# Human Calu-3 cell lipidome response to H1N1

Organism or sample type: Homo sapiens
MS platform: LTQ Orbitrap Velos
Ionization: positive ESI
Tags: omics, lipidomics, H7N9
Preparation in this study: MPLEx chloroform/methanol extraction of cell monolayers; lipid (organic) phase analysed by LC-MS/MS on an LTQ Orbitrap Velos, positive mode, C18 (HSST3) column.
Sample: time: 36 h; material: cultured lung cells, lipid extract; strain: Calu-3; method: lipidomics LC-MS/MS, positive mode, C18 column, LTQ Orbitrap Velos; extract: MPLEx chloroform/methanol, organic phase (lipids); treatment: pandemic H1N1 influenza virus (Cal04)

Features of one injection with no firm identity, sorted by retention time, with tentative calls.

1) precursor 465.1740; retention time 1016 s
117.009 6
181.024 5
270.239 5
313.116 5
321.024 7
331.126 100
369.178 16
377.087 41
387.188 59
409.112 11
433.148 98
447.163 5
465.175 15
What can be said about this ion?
Precursor loses CH4O to 433.148, C4H8 to 409.112. Formula candidates: C17H30N4O9P+ (97% of fragment height).

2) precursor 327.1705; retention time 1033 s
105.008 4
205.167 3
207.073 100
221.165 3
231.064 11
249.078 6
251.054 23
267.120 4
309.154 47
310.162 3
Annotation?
Ion formula probably C19H23N2O3+. A better scan would help confirm this. Some main peaks are unassigned, so the spectrum may be mixed.

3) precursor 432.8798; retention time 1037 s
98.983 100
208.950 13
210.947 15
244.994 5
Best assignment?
Likely inorganic or metal-containing ion.

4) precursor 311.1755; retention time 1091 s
105.059 16
131.038 3
167.113 14
181.140 10
193.142 9
195.158 4
205.098 26
207.058 20
219.105 8
233.107 100 C16H13N2+ (loss of C3H10O2)
293.294 14
Which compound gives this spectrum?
Ion formula probably C19H23N2O2+.

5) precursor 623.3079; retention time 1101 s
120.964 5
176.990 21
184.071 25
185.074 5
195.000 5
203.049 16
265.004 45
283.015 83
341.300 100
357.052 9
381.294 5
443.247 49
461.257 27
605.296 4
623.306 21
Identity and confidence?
Precursor loses C6H10O5 to 461.257, C6H12O6 to 443.247.

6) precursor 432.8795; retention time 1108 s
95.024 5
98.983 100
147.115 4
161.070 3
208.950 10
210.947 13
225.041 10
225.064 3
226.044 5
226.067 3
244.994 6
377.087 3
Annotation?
Likely inorganic or metal-containing ion.

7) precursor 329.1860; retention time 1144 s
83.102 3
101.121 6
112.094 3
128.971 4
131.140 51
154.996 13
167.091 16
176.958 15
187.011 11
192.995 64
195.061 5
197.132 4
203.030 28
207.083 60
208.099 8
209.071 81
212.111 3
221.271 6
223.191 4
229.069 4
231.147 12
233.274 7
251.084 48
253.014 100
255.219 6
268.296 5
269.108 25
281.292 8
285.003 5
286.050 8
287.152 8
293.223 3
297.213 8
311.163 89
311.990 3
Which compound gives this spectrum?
Ion formula probably C19H25N2O3+. Some main peaks are unassigned, so the spectrum may be mixed.

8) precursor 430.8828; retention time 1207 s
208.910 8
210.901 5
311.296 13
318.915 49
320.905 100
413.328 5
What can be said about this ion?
Likely inorganic or metal-containing ion. A better scan would help confirm this.

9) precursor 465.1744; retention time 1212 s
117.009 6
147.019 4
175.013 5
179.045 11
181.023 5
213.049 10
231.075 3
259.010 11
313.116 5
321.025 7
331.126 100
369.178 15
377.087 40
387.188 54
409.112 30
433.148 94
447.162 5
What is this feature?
Precursor loses CH4O to 433.148, C4H8 to 409.112. Formula candidates: C17H30N4O9P+ (96% of fragment height).

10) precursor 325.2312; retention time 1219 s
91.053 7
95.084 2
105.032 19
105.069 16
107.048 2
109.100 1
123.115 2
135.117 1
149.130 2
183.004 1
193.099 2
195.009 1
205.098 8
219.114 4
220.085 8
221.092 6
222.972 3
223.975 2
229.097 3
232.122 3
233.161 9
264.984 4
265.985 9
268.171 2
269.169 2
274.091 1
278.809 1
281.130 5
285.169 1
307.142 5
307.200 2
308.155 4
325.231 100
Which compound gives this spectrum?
Precursor loses C4H8 to 269.169. By mass alone: 135.117 C10H15+.

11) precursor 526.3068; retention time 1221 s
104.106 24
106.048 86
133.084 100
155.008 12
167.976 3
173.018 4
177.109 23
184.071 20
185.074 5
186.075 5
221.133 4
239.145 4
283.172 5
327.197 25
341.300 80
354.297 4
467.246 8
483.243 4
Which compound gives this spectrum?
Ion formula probably C33H40N3O3+. A better scan would help confirm this.

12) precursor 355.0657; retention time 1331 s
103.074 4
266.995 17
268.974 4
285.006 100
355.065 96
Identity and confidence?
Likely siloxane background ion.

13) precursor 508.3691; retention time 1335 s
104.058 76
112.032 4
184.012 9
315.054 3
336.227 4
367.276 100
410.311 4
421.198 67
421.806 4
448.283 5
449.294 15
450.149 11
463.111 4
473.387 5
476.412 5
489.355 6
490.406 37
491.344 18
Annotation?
Precursor loses NH3 to 491.344, C3H9N to 449.294.

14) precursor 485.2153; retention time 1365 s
104.106 10
105.109 4
151.050 5
159.078 4 C9H12NaO+
213.161 4
215.140 11 C13H20NaO+
223.048 23
241.191 5
243.171 4
271.202 22
279.111 29
297.121 8
335.172 15
361.091 3
373.091 13 C17H18NaO8+ (loss of C8H16)
417.153 3
429.153 100 C21H26NaO8+ (loss of C4H8)
485.219 45 precursor
Best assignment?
Ion formula probably C25H34NaO8+. A better scan would help confirm this.

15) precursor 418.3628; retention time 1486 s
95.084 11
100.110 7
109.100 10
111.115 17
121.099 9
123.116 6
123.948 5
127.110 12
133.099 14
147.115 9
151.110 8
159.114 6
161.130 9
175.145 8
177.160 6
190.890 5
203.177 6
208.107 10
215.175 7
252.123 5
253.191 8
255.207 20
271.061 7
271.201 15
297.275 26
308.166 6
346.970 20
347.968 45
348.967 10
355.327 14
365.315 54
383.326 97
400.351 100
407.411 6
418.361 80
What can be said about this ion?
Precursor loses H2O to 400.351, H2O + NH3 to 383.326. Formula candidates: C22H48N3O4+ (37% of fragment height).

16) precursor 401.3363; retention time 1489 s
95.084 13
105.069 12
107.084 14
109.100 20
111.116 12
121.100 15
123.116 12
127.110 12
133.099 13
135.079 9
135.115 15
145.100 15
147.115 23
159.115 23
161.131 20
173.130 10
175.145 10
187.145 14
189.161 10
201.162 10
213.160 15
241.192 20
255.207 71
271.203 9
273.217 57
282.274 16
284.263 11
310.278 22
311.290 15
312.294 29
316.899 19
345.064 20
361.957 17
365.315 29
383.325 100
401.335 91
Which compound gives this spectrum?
Precursor loses H2O to 383.325, 2 H2O to 365.315. Formula candidates: C22H45N2O4+ (43% of fragment height). Top candidate: [M+H]+ of C22H44N2O4. If C22H45N2O4+: fragment formulas: 383.325 C22H43N2O3+, 365.315 C22H41N2O2+, 273.217 C14H29N2O3+, 271.203 C14H27N2O3+, 255.207 C14H27N2O2+, 241.192 C13H25N2O2+, 213.160 C11H21N2O2+, 187.145 C9H19N2O2+, 145.100 C11H13+, 105.069 C8H9+.
